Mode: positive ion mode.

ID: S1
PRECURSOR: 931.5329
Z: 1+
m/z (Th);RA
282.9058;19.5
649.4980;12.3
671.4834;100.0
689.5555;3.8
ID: Likely formula C49H81O13P ([M+Na]+, ion C49H81NaO13P+). Likely class: Glycerophospholipids. This scan alone may not settle the call. tR 906 s.

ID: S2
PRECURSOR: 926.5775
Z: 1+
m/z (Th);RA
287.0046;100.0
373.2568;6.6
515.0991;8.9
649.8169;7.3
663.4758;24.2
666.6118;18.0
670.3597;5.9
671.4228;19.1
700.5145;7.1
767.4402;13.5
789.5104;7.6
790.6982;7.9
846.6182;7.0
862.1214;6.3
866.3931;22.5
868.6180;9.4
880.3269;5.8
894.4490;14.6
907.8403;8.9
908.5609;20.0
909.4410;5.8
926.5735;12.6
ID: Probably PI 40:7, C49H81O13P, as [M+NH4]+. This scan alone may not settle the call. tR 902 s.
Annotated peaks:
- 663.4758 C39H68O6P+
- 670.3597 C30H57NO13P+
- 767.4402 C40H66NO11P+•
- 789.5104 C45H74O9P+
- 926.5735 C49H85NO13P+ precursor

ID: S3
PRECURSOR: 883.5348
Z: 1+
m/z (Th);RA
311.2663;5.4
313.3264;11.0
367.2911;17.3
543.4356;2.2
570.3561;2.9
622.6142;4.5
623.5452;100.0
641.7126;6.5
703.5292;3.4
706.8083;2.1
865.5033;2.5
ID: Ion formula probably C47H80O13P+. This scan alone may not settle the call. tR 901 s.

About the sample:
Organism: Homo sapiens
Acquired on: LTQ Orbitrap Velos
Treatment: SARS-CoV-2 infection (USA-WA1/2020)
Strain: HEK293T-ACE2
Material: cells
Title: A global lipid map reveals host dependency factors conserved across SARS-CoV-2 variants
